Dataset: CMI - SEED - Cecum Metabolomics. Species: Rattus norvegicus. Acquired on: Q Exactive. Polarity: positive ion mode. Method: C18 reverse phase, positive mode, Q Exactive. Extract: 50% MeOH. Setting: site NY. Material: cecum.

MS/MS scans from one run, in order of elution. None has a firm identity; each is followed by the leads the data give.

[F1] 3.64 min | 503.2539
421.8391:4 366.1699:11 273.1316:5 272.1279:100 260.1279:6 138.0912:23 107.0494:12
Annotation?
Best ion formula, uncertain: C30H35N2O5+.
Peaks:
366.1699: C22H24NO4+
272.1279: C16H18NO3+
260.1279: C15H18NO3+
138.0912: C8H12NO+
107.0494: C7H7O+

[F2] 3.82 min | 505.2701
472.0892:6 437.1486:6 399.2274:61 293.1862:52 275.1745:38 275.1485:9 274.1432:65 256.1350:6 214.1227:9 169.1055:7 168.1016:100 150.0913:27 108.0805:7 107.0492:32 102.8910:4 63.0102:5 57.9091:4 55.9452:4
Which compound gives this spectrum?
Best ion formula, uncertain: C30H37N2O5+.
Peaks:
399.2274: C23H31N2O4+
293.1862: C16H25N2O3+
275.1745: C16H23N2O2+
274.1432: C16H20NO3+
214.1227: C14H16NO+
168.1016: C9H14NO2+
150.0913: C9H12NO+
108.0805: C7H10N+
107.0492: C7H7O+

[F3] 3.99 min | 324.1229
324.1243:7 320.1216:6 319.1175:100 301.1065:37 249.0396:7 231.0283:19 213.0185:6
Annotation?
Composition C19H18NO4+; not identified further. This ion alone may not settle the call. Much of the strong signal is not assigned to this ion.

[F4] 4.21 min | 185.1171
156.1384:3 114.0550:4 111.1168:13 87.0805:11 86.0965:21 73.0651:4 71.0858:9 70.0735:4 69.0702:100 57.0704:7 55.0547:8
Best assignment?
Losses from the precursor: C2H2O3 to 111.1168. Low-mass fragments fit 111.1168 C8H15+, 87.0805 C5H11O+, 71.0858 C5H11+, 69.0702 C5H9+, 57.0704 C4H9+, 55.0547 C4H7+.

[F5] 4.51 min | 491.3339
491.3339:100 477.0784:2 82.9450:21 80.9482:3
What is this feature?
Best ion formula, uncertain: C27H48NaO6+. This ion alone may not settle the call.

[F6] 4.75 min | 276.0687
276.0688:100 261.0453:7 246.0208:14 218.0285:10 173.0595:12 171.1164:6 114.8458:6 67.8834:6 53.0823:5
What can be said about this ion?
Best ion formula, uncertain: C14H14NO3S+. This scan alone may not settle the call.

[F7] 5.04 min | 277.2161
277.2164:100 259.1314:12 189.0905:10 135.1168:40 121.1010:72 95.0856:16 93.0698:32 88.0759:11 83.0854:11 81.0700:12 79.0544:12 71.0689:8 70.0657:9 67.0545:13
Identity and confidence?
Low-mass fragments fit 135.1168 C10H15+, 121.1010 C9H13+, 95.0856 C7H11+, 93.0698 C7H9+, 83.0854 C6H11+, 81.0700 C6H9+, 79.0544 C6H7+, 67.0545 C5H7+.

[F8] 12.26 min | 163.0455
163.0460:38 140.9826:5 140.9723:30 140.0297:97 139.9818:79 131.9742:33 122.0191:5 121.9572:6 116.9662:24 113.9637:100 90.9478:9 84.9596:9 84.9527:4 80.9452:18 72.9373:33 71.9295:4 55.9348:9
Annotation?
Reads as inorganic or metal-containing ion.
